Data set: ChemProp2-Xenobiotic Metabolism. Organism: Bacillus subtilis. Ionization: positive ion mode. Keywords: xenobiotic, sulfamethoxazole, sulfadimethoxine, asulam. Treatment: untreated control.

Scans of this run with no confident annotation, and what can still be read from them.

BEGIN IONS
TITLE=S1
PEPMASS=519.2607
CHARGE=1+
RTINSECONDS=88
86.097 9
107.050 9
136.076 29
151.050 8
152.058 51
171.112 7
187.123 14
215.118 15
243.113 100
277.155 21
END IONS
Tentative composition C29H35N4O5+.
Annotated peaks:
86.097 C5H12N+
107.050 C7H7O+
136.076 C8H10NO+
151.050 C7H7N2O2+
152.058 C7H8N2O2+•
171.112 C8H15N2O2+
187.123 C12H15N2+
215.118 C13H15N2O+
243.113 C14H15N2O2+
277.155 C15H21N2O3+

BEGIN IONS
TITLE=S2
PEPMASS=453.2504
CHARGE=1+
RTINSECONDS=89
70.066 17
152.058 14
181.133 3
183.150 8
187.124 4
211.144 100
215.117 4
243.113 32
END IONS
Tentative composition C25H33N4O4+.
Annotated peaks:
70.066 C4H8N+
152.058 C7H8N2O2+•
183.150 C10H19N2O+
211.144 C11H19N2O2+
243.113 C14H15N2O2+

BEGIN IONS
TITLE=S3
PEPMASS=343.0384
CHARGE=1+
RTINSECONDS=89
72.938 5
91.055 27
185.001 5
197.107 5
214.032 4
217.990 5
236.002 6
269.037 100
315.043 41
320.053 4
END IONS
Mass differences fit C2H2O3 to 269.037. Small ions: 91.055 C7H7+. Possible markers: 91.055 (benzyl or tropylium).

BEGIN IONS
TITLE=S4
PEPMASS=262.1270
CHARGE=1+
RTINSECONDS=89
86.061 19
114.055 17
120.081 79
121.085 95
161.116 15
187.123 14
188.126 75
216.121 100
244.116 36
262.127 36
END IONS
Tentative composition C14H17N2O3+. What was isolated is the M+1 isotope of that ion.

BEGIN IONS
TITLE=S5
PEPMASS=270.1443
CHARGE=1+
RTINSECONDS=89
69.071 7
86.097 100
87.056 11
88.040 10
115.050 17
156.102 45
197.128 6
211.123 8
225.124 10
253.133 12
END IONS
Tentative composition C12H20N3O4+. Likely class: Carboxylic acids and derivatives.
Annotated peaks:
69.071 C5H9+
86.097 C5H12N+
87.056 C3H7N2O+
88.040 C3H6NO2+
115.050 C4H7N2O2+
156.102 C8H14NO2+
197.128 C10H17N2O2+ loss of C2H3NO2
225.124 C11H17N2O3+ loss of CH3NO

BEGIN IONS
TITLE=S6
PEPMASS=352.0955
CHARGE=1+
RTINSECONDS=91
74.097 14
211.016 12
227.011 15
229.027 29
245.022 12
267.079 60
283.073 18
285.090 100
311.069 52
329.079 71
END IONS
Probably not a sample metabolite as such: iron adduct ion, FeC14H22N3O4+. This scan alone may not settle the call.

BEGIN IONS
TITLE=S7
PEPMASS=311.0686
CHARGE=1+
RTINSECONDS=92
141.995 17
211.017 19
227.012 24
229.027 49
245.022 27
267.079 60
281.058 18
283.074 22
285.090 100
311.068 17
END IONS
Probably not a sample metabolite as such: iron adduct ion, FeC12H19N2O4+.

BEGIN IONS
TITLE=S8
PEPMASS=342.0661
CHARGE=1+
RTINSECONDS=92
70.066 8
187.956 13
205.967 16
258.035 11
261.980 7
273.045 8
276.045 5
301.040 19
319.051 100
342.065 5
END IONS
Reads as metal adduct ion.

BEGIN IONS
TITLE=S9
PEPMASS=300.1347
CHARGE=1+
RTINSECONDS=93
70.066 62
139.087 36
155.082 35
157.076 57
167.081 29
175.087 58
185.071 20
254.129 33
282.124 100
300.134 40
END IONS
[M+H]+ of C16H17N3O3; a weak lead is O=C1C2CC3(O)c4ccccc4NC3N2C(=O)C2CCCN12 or something close to it. Likely class: Indoles and derivatives.
Chance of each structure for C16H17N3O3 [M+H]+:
O=C1C2CC3(O)c4ccccc4NC3N2C(=O)C2CCCN12, p=0.53
other, p=0.47
Annotated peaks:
70.066 C4H8N+
139.087 C7H11N2O+
155.082 C7H11N2O2+
157.076 C10H9N2+
167.081 C8H11N2O2+
175.087 C10H11N2O+
185.071 C11H9N2O+
254.129 C15H16N3O+ loss of CH2O2
282.124 C16H16N3O2+ loss of H2O
300.134 C16H18N3O3+ (precursor)

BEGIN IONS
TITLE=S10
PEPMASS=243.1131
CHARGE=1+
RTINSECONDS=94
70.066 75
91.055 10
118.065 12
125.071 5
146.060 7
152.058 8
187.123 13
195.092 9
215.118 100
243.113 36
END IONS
Ion C14H15N2O2+, likely [M+H]+ of C14H14N2O2; structure open. Likely class: Carboxylic acids and derivatives.
Chance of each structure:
O=C1NC(=Cc2ccccc2)C(=O)N2CCCC12 as [M+H]+, p=0.41
cyclo(-L-Phe-D-6-Hyp), O=C1C(Cc2ccccc2)N=C(O)C2(O)CCCN12 as [M+H-H2O]+, p=0.10
O=C1NC(C(O)c2ccccc2)C(=O)N2CCCC12 as [M+H-H2O]+, p=0.06
Penicillatide B, O=C1NC(O)(Cc2ccccc2)C(=O)N2CCCC12 as [M+H-H2O]+, p=0.04
other, p=0.39
Annotated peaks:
70.066 C4H8N+
91.055 C7H7+
118.065 C8H8N+
125.071 C6H9N2O+
146.060 C9H8NO+ loss of C5H7NO
187.123 C12H15N2+ loss of C2O2
195.092 C13H11N2+ loss of CH4O2
215.118 C13H15N2O+ loss of CO
243.113 C14H15N2O2+ (precursor)

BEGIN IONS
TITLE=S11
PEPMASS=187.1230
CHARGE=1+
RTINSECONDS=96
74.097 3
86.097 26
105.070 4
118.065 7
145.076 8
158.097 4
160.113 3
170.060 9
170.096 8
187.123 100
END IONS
The ion is C12H15N2+.

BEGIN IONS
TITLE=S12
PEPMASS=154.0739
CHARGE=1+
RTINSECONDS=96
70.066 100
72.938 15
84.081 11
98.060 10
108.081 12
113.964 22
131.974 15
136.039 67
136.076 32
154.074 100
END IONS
Small ions: 108.081 C7H10N+, 98.060 C5H8NO+, 84.081 C5H10N+.

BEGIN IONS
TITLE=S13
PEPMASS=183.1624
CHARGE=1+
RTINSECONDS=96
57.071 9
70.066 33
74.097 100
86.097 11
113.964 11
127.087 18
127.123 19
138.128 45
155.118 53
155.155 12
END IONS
Small ions: 155.155 C9H19N2+, 138.128 C9H16N+, 127.123 C7H15N2+, 86.097 C5H12N+.

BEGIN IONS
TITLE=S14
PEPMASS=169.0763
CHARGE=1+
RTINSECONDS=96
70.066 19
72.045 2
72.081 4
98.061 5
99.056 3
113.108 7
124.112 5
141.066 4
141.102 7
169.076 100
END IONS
Tentative composition C11H9N2+. The call may need more than this one scan.

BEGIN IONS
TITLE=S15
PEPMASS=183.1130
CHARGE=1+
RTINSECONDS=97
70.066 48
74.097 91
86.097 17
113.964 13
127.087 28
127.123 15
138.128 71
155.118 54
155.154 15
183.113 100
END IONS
Tentative composition C9H15N2O2+. May be an in-source fragment.
Annotated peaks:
70.066 C4H8N+
74.097 C4H12N+
86.097 C5H12N+ loss of C4H3NO2
127.087 C6H11N2O+ loss of C3H4O
127.123 C7H15N2+ loss of C2O2
155.118 C8H15N2O+ loss of CO
183.113 C9H15N2O2+ (precursor)

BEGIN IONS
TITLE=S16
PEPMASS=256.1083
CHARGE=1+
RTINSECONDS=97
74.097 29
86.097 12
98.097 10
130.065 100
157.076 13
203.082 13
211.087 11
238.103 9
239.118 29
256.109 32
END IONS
Candidate ion formulas, none certain: C14H14N3O2+, score 0.95. Top candidate: [M+H]+ of C14H13N3O2. Assuming C14H14N3O2+: fragments: 211.087 C13H11N2O+, 203.082 C11H11N2O2+, 157.076 C10H9N2+, 130.065 C9H8N+. Mass differences fit CH3NO to 211.087.

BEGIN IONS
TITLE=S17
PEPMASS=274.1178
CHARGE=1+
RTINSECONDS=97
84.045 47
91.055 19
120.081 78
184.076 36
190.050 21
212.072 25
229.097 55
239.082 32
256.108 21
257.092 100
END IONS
Mass differences fit NH3 to 257.092, H2O to 256.108, H2O + NH3 to 239.082, CH3NO to 229.097. Small ions: 120.081 C8H10N+, 91.055 C7H7+. Possible markers: 120.081 (phenylalanine immonium), 91.055 (benzyl or tropylium).

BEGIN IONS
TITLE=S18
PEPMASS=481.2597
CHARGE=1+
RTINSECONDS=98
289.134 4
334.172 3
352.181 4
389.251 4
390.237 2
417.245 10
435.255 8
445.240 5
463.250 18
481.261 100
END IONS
Mass differences fit H2O to 463.250, 2 H2O to 445.240, CH2O2 to 435.255, CH2O2 + H2O to 417.245.

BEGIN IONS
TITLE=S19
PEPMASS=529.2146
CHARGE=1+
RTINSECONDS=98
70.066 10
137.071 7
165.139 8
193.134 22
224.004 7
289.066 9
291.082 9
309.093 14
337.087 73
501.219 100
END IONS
Candidate ion formulas, none certain: C22H33N4O11+, score 0.18. Small ions: 165.139 C10H17N2+, 137.071 C7H9N2O+.

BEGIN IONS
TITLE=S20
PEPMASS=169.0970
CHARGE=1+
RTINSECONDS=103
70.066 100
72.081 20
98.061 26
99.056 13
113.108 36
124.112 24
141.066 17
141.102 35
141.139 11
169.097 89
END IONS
Tentatively Cyclo(-Ala-Pro), CC1N=C(O)C2CCCN2C1=O (C8H12N2O2, [M+H]+).
Chance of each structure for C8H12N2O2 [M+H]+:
Cyclo(-Ala-Pro), CC1N=C(O)C2CCCN2C1=O, p=0.64
3-methyl-6-propan-2-ylidenepiperazine-2,5-dione, CC(C)=C1NC(=O)C(C)NC1=O, p=0.03
other, p=0.33
Annotated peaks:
70.066 C4H8N+ loss of C4H5NO2
72.081 C4H10N+ loss of C4H3NO2
98.061 C5H8NO+ loss of C3H5NO
99.056 C4H7N2O+ loss of C4H6O
113.108 C6H13N2+ loss of C2O2
141.066 C6H9N2O2+ loss of C2H4
141.102 C7H13N2O+ loss of CO
169.097 C8H13N2O2+ (precursor)

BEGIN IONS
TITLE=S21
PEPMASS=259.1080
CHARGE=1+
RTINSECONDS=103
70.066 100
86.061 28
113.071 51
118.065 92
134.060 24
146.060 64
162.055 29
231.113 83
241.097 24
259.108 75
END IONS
Ion C14H15N2O3+, likely [M+H]+ of C14H14N2O3; structure open.
Chance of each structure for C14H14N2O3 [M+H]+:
O=C1C(=Cc2ccccc2)NC(=O)C2(O)CCCN12, p=0.44
other, p=0.56
Annotated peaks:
70.066 C4H8N+
86.061 C4H8NO+
113.071 C5H9N2O+
118.065 C8H8N+
134.060 C8H8NO+
146.060 C9H8NO+
162.055 C9H8NO2+ loss of C5H7NO
231.113 C13H15N2O2+ loss of CO
241.097 C14H13N2O2+ loss of H2O
259.108 C14H15N2O3+ (precursor)

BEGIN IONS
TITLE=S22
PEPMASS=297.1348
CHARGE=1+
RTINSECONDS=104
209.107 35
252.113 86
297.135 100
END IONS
Tentative composition C16H17N4O2+.
Annotated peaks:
209.107 C14H13N2+ loss of C2H4N2O2
252.113 C15H14N3O+ loss of CH3NO
297.135 C16H17N4O2+ (precursor)

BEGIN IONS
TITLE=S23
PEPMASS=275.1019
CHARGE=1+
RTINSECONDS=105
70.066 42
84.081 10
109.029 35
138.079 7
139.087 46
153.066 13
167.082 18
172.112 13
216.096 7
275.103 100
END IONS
Small ions: 172.112 C12H14N+, 167.082 C8H11N2O2+, 153.066 C7H9N2O2+, 139.087 C7H11N2O+, 109.029 C6H5O2+, 84.081 C5H10N+. Possible markers: 84.081 (lysine or pipecolate immonium).

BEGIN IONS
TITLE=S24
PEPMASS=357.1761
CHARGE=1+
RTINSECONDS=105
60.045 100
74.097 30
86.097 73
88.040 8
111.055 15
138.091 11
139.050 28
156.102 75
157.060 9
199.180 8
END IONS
Small ions: 156.102 C8H14NO2+, 139.050 C6H7N2O2+, 138.091 C8H12NO+, 111.055 C5H7N2O+, 88.040 C3H6NO2+, 86.097 C5H12N+, 74.097 C4H12N+. Possible markers: 86.097 (leucine or isoleucine immonium).

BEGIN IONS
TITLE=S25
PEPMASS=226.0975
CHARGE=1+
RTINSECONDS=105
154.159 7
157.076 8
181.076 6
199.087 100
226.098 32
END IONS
Ion C13H12N3O+, likely [M+H]+ of C13H11N3O; structure open.
Chance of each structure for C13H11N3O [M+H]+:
1-methyl-9H-pyrido[3,4-b]indole-3-carboxamide, Cc1nc(C(N)=O)cc2c1[nH]c1ccccc12, p=0.41
other, p=0.59
Annotated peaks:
157.076 C10H9N2+ loss of C3H3NO
181.076 C12H9N2+ loss of CH3NO
199.087 C12H11N2O+ loss of HCN
226.098 C13H12N3O+ (precursor)

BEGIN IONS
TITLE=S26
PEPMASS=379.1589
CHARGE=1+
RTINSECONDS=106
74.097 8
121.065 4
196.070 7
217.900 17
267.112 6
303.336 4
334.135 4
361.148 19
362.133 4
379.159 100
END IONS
Mass differences fit NH3 to 362.133. Small ions: 121.065 C8H9O+.

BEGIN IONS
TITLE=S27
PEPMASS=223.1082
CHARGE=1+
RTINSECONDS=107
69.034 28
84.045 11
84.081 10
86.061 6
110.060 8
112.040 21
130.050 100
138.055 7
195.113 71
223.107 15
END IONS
Tentative composition C11H15N2O3+.
Annotated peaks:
69.034 C4H5O+
84.045 C4H6NO+
84.081 C5H10N+
86.061 C4H8NO+
110.060 C6H8NO+
112.040 C5H6NO2+
130.050 C5H8NO3+ loss of C6H7N
138.055 C7H8NO2+ loss of C4H7NO
195.113 C10H15N2O2+ loss of CO
223.107 C11H15N2O3+ (precursor)

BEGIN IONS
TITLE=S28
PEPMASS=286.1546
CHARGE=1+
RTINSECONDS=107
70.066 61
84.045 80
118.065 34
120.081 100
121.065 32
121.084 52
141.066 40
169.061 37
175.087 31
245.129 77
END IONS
Tentative composition C16H20N3O2+. This scan alone may not settle the call.
Annotated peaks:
70.066 C4H8N+
84.045 C4H6NO+
118.065 C8H8N+
120.081 C8H10N+
121.065 C8H9O+
141.066 C6H9N2O2+
175.087 C10H11N2O+
245.129 C14H17N2O2+ loss of C2H3N

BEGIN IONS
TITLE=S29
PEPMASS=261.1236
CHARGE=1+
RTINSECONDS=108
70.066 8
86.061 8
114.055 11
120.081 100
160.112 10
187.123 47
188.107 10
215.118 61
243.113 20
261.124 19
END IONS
[M+H]+ of C14H16N2O3; probably cyclo(-L-Phe-D-6-Hyp), O=C1C(Cc2ccccc2)N=C(O)C2(O)CCCN12 or a near isomer. Likely class: Carboxylic acids and derivatives.
Chance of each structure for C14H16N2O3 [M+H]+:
cyclo(Phe-4-Hyp), O=C1C(Cc2ccccc2)N=C(O)C2CC(O)CN12, p=0.30
cyclo(-L-Phe-D-6-Hyp), O=C1C(Cc2ccccc2)N=C(O)C2(O)CCCN12, p=0.22
O=C1NC(Cc2ccccc2)C(=O)N2CCC(O)C12, p=0.08
3S-hydroxylcyclo(S-Pro-S-Phe), O=C1NC(Cc2ccccc2)C(=O)N2C(O)CCC12, p=0.06
other, p=0.34
Annotated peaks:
70.066 C4H8N+
86.061 C4H8NO+
114.055 C5H8NO2+
120.081 C8H10N+
160.112 C11H14N+
187.123 C12H15N2+ loss of C2H2O3
188.107 C12H14NO+ loss of C2H3NO2
215.118 C13H15N2O+ loss of CH2O2
243.113 C14H15N2O2+ loss of H2O
261.124 C14H17N2O3+ (precursor)

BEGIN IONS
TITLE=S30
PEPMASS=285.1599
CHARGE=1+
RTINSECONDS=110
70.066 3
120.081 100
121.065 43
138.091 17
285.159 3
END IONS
Tentatively 2-amino-N-[2-(4-hydroxyphenyl)ethyl]-3-phenylpropanamide, NC(Cc1ccccc1)C(=O)NCCc1ccc(O)cc1 (C17H20N2O2, [M+H]+). Likely class: Carboxylic acids and derivatives.
Chance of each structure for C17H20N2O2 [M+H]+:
2-amino-N-[2-(4-hydroxyphenyl)ethyl]-3-phenylpropanamide, NC(Cc1ccccc1)C(=O)NCCc1ccc(O)cc1, p=0.63
other, p=0.37
Annotated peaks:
120.081 C8H10N+
121.065 C8H9O+
138.091 C8H12NO+
285.159 C17H21N2O2+ (precursor)
